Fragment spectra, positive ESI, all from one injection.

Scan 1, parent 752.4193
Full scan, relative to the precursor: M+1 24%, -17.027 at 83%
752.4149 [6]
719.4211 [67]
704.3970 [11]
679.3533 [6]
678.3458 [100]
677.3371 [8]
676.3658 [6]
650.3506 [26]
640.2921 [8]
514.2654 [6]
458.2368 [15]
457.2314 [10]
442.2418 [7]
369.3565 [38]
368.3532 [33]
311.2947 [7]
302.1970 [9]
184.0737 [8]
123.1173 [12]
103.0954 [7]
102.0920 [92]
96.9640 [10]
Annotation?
Low-mass fragments fit 123.1173 C9H15+, 102.0920 C5H12NO+. Tentative formulas, best first: C34H62N3O15+, score 0.11. Observed at 6.4 min. Collision energy 27.5.

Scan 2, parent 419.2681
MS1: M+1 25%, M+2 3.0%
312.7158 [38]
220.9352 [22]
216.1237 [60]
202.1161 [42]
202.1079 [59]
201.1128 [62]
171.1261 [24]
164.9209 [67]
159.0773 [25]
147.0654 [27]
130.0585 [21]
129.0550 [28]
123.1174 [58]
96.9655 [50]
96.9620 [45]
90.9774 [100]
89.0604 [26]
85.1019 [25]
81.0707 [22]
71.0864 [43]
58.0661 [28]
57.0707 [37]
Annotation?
The ion is C22H40KN2O3+. Another ion of the same compound would help confirm this. Observed at 4.0 min. Collision energy 27.5.

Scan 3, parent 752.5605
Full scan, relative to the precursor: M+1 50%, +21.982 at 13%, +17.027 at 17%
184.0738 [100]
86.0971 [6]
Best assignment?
The ion is C43H79NO7P+. Likely class: Glycerophospholipids. This scan alone may not settle the call. (p = 0.97). Observed at 9.7 min. Collision energy 27.5.

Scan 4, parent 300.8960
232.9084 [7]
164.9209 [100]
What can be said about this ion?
Reads as inorganic or metal-containing ion. (p = 0.80) The spectrum may be mixed. Observed at 9.1 min. Collision energy 27.5.

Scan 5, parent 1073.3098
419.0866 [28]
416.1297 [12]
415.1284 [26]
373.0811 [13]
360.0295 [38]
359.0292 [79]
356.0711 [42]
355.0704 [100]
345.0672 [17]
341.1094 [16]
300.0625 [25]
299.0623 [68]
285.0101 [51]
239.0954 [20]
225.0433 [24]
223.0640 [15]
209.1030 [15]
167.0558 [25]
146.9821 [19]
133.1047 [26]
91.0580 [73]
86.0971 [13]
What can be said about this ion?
Reads as siloxane background ion. (p = 0.95). Observed at 11.3 min. Collision energy 27.5.

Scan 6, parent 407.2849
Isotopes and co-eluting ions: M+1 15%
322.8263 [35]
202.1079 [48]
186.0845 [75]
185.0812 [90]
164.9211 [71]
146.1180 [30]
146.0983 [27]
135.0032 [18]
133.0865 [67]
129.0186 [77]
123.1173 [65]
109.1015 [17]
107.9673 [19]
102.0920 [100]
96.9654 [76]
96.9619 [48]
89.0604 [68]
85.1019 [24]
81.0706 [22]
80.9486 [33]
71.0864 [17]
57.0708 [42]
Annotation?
The ion is C20H40NO7+. Likely class: Carboxylic acids and derivatives. What was isolated is the M+1 isotope of that ion. (p = 0.97). Observed at 2.4 min. Collision energy 27.5.

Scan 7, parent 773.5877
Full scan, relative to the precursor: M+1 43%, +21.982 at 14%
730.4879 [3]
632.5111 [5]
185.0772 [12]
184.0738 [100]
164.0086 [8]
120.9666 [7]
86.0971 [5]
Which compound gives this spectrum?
Best ion formula, uncertain: C43H83NO8P+. Observed at 10.7 min. Collision energy 27.5.

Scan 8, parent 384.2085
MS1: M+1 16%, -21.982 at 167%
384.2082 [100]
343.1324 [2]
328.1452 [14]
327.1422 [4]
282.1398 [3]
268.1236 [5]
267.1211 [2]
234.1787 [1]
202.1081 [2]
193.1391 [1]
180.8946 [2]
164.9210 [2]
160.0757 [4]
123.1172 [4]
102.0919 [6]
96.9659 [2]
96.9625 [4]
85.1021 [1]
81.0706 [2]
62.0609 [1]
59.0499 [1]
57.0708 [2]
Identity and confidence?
Losses from the precursor: C4H8 to 328.1452. The ion is C18H32NaO7+. What was isolated is the M+1 isotope of that ion. Observed at 5.8 min. Collision energy 27.5.

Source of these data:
Sample origin: Homo sapiens
Acquired on: Thermo Q Exactive Orbitrap
Preparation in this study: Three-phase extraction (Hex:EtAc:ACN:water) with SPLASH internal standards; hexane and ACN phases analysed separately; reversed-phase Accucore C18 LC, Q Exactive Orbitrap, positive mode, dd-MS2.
This injection: extract: acetonitrile phase (polar lipids); clinical group: healthy; material: adipose tissue; extraction phase: ACN; sample source: Gluteal WAT
Study: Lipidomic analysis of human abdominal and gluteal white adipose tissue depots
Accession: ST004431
